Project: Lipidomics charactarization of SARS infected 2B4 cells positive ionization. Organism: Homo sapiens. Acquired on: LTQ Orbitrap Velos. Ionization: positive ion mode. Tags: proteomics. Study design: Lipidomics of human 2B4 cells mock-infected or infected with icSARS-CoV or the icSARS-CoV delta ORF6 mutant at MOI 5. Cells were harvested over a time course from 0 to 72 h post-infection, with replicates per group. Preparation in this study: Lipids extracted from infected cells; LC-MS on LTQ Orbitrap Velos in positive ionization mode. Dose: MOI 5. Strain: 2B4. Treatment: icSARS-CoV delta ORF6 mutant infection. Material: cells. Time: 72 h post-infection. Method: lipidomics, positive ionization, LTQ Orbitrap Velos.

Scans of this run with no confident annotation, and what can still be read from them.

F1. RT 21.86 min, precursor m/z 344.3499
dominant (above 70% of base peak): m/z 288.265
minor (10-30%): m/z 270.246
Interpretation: Ion formula probably C21H46NO2+. A better scan would help confirm this. Some main peaks are unassigned, so the spectrum may be mixed.

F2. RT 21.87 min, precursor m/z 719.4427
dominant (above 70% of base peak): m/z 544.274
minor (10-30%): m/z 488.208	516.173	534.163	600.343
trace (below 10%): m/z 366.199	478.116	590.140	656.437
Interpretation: Unassigned.

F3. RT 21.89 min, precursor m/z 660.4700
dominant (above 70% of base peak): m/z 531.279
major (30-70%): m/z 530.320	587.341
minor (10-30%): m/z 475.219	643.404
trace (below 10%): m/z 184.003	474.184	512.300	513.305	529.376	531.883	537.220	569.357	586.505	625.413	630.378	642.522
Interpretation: Ion formula probably C39H64NO7+. The selected precursor is its M+2 isotope peak.

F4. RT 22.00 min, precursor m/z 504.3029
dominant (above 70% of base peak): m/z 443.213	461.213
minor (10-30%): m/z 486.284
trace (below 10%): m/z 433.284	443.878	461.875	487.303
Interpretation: Ion formula probably C23H48NNaO7P+. A better scan would help confirm this. Some main peaks are unassigned, so the spectrum may be mixed.

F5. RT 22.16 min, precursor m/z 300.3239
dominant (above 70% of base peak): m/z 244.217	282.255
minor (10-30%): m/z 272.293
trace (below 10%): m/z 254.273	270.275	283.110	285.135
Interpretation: Ion formula probably C19H42NO+. A better scan would help confirm this.

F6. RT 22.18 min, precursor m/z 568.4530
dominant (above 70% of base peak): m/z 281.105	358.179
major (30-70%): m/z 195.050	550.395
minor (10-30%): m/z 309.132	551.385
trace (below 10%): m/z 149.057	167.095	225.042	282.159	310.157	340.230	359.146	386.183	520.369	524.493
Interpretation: Ion formula probably C33H62NO6+. A better scan would help confirm this.

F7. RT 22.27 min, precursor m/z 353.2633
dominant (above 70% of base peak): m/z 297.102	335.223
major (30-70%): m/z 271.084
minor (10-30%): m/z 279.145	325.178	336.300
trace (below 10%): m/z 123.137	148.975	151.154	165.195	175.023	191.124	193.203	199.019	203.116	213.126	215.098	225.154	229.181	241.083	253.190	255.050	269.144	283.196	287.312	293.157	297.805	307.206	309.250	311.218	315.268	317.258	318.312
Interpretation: Ion formula probably C19H38NaO4+. Another ion of the same compound would help confirm this. Some main peaks are unassigned, so the spectrum may be mixed.

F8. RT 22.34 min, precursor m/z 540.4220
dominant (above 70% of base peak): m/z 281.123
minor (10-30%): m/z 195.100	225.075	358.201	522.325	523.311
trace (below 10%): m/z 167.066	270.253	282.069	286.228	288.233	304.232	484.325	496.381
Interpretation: Ion formula probably C31H58NO6+. A better scan would help confirm this. Some main peaks are unassigned, so the spectrum may be mixed.
